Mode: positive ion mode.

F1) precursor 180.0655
80.050|2%
105.034|9% C7H5O+ (C2H5NO2 lost)
106.065|7% C7H8N+ (C2H2O3 lost)
108.045|70% C6H6NO+ (C3H4O2 lost)
109.048|6%
134.060|31% C8H8NO+ (CH2O2 lost)
134.096|3%
135.064|3%
136.076|3%
152.071|100% C8H10NO2+ (CO lost)
153.074|12%
162.091|5%
180.065|45% precursor
Annotation?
Ion C9H10NO3+, likely [M+H]+ of C9H9NO3; structure open. (p = 0.90). It comes off at 597 s.

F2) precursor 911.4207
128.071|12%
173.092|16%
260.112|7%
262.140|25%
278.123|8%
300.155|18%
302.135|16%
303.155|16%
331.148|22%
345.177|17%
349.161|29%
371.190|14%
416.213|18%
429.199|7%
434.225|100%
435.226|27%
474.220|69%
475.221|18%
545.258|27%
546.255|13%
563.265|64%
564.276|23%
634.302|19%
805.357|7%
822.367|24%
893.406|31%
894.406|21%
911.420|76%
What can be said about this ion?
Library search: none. No confident formula. Precursor loses H2O to 893.406. Fragments with one fitting formula: 173.092 C7H13N2O3+, 128.071 C6H10NO2+. It comes off at 598 s.

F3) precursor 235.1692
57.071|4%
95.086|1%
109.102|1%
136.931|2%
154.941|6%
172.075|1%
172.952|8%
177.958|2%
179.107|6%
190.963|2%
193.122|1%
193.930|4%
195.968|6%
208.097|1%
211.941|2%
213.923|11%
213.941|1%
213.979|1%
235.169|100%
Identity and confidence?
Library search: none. No confident formula. Fragments with one fitting formula: 109.102 C8H13+, 95.086 C7H11+, 57.071 C4H9+. It comes off at 598 s.

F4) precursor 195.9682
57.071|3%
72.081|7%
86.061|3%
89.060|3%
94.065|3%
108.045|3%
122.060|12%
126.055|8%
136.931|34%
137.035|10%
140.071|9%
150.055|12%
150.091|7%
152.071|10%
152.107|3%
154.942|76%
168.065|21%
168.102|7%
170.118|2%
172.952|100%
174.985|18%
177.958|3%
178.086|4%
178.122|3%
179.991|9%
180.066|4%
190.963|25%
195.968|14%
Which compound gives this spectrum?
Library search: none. No confident formula. It comes off at 599 s.

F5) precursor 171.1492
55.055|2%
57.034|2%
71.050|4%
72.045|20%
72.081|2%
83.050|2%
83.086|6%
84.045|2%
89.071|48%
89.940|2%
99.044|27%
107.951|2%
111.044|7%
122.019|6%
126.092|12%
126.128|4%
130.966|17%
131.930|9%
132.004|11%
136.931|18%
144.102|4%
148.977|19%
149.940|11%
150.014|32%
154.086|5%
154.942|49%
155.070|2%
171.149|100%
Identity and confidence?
Ion C9H19N2O+, likely [M+H]+ of C9H18N2O; structure open. Some main peaks are unassigned, so the spectrum may be mixed. It comes off at 599 s.

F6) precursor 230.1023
70.066|1% C4H8N+
71.094|1%
89.108|1%
98.061|2% C5H8NO+
109.029|1% C6H5O2+
132.867|1%
144.066|5% C6H10NO3+ (C4H6O2 lost)
144.083|1%
174.127|1%
184.097|3% C9H14NO3+ (CH2O2 lost)
202.107|10% C9H16NO4+ (CO lost)
212.091|12% C10H14NO4+ (H2O lost)
213.922|4%
230.102|100% precursor
Identity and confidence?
Ion C10H16NO5+, likely [M+H]+ of C10H15NO5; structure open. (p = 0.73). It comes off at 602 s.

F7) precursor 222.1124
82.066|33% C5H8N+
83.069|2%
94.066|6% C6H8N+
95.050|5% C6H7O+
110.060|50% C6H8NO+
111.064|5%
113.060|18% C6H9O2+
120.081|3%
138.055|78% C7H8NO2+ (C5H8O lost)
139.058|8%
148.112|57% C10H14N+ (C2H2O3 lost)
149.116|9%
164.070|2%
166.050|5% C8H8NO3+ (C4H8 lost)
176.107|22% C11H14NO+ (CH2O2 lost)
177.111|4%
178.086|3%
194.118|100% C11H16NO2+ (CO lost)
195.121|18%
196.135|4%
199.997|5%
204.102|7% C12H14NO2+ (H2O lost)
222.112|22% precursor
What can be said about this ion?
Ion C12H16NO3+, likely [M+H]+ of C12H15NO3; structure open. (p = 0.82). It comes off at 605 s.

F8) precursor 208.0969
108.045|2%
134.097|48% C9H12N+ (C2H2O3 lost)
135.100|6%
138.091|2%
144.081|2%
162.091|100% C10H12NO+ (CH2O2 lost)
163.095|13%
164.071|5% C9H10NO2+ (C2H4O lost)
164.107|6% C10H14NO+ (CO2 lost)
180.102|29% C10H14NO2+ (CO lost)
181.106|5%
182.081|8% C9H12NO3+ (C2H2 lost)
182.097|3%
182.117|3%
184.969|4%
186.964|4%
190.086|18% C11H12NO2+ (H2O lost)
191.089|2%
208.097|32% precursor
Annotation?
Ion C11H14NO3+, likely [M+H]+ of C11H13NO3; structure open. (p = 0.77). It comes off at 621 s.

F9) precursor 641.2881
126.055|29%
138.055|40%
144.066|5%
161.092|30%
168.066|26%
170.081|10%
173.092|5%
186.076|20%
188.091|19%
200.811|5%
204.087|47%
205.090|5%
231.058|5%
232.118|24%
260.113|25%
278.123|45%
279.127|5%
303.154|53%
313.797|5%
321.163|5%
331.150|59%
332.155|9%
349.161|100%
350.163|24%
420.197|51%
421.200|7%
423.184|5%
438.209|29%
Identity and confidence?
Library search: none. No confident formula. Fragments with one fitting formula: 173.092 C7H13N2O3+, 170.081 C8H12NO3+, 168.066 C8H10NO3+, 161.092 C6H13N2O3+, 144.066 C6H10NO3+, 138.055 C7H8NO2+, 126.055 C6H8NO2+. It comes off at 623 s.

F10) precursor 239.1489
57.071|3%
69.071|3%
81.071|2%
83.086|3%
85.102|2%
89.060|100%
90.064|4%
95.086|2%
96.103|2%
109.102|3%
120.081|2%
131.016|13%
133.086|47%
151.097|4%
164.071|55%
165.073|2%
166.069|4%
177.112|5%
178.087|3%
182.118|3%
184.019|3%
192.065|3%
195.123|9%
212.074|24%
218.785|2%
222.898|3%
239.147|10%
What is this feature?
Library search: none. No confident formula. Fragments with one fitting formula: 133.086 C6H13O3+, 89.060 C4H9O2+. Often a marker: 133.086 (polyethylene glycol unit), 89.060 (polyethylene glycol unit); isomers are possible. It comes off at 631 s.

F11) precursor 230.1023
71.055|1%
86.097|1% C5H12N+
98.060|4% C5H8NO+
109.028|1% C6H5O2+
124.038|1%
126.055|1% C6H8NO2+
126.946|1%
144.066|6% C6H10NO3+ (C4H6O2 lost)
174.127|1%
184.097|2% C9H14NO3+ (CH2O2 lost)
193.930|1%
202.108|11% C9H16NO4+ (CO lost)
203.110|1%
212.091|15% C10H14NO4+ (H2O lost)
213.095|1%
213.923|2%
230.102|100% precursor
Best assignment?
Ion C10H16NO5+, likely [M+H]+ of C10H15NO5; structure open. (p = 0.73). It comes off at 632 s.

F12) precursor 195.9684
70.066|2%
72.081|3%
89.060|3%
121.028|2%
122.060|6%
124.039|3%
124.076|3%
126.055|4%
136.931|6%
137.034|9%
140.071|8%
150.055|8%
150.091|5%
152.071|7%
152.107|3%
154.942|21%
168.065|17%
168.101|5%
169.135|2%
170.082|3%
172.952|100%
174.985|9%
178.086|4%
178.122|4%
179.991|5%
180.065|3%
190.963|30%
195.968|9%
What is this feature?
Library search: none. No confident formula. It comes off at 634 s.

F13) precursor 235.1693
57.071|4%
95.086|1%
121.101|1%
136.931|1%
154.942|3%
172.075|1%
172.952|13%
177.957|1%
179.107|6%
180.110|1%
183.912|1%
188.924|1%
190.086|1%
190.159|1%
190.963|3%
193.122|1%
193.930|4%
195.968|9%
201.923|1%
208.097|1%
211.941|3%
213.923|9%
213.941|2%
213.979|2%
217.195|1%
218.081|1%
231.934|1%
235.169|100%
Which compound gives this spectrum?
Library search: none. No confident formula. Fragments with one fitting formula: 95.086 C7H11+, 57.071 C4H9+. It comes off at 644 s.

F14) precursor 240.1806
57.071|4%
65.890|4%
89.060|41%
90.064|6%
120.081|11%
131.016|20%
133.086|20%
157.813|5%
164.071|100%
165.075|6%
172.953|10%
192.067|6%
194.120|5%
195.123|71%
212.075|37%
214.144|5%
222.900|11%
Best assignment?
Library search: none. No confident formula. It comes off at 644 s.

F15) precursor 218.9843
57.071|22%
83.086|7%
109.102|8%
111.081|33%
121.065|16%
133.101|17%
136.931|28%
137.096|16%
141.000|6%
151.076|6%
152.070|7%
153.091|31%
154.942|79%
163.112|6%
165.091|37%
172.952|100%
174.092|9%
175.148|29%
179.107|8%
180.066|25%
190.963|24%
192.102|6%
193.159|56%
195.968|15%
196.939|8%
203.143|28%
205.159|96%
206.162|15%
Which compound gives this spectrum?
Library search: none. No confident formula. It comes off at 646 s.

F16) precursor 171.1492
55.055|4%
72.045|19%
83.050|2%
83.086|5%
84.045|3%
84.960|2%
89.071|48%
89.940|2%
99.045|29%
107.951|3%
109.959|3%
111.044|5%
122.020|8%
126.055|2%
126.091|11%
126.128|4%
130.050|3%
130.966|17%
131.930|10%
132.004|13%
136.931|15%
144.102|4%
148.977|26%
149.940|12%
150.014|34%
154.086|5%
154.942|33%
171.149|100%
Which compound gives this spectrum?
Ion C9H19N2O+, likely [M+H]+ of C9H18N2O; structure open. Some main peaks are unassigned, so the spectrum may be mixed. It comes off at 646 s.

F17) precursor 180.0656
80.050|2%
105.034|9% C7H5O+ (C2H5NO2 lost)
106.066|7% C7H8N+ (C2H2O3 lost)
108.045|69% C6H6NO+ (C3H4O2 lost)
109.048|6%
134.060|30% C8H8NO+ (CH2O2 lost)
134.096|3%
135.064|3%
136.076|3%
152.071|100% C8H10NO2+ (CO lost)
153.074|11%
162.091|4%
180.066|43% precursor
Annotation?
Ion C9H10NO3+, likely [M+H]+ of C9H9NO3; structure open. (p = 0.90). It comes off at 646 s.

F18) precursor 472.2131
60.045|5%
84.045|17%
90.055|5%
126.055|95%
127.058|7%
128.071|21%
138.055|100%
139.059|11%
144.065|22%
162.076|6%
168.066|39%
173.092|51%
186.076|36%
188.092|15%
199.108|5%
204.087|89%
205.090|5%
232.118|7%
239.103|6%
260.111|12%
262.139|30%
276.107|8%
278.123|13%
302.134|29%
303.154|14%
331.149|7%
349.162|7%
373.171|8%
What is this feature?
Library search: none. No confident formula. Fragments with one fitting formula: 173.092 C7H13N2O3+, 168.066 C8H10NO3+, 144.065 C6H10NO3+, 138.055 C7H8NO2+, 128.071 C6H10NO2+, 126.055 C6H8NO2+, 90.055 C3H8NO2+, 84.045 C4H6NO+. Often a marker: 84.045 (glutamate or glutamine fragment); isomers are possible. It comes off at 647 s.

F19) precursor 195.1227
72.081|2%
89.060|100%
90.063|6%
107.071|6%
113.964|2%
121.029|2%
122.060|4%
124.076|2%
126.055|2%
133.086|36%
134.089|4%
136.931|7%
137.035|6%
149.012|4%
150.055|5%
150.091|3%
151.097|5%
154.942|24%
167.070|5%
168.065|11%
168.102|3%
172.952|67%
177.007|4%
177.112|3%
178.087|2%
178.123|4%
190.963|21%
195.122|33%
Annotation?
Best ion formula, uncertain: C11H16NO2+. The selected precursor is its M+1 isotope peak. It comes off at 647 s.

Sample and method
Sample origin: Clostridium difficile
MS platform: UHPLC dionex 3000- qExactive Focus
Genotype: csfV ΔpgdA ΔpgdB triple mutant
Medium: sporulation medium
Time: 6 h exponential growth
Strain: 630Δerm
Material: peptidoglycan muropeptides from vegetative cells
Dataset: 2020 LCMS CdifficilePGs deacetylation
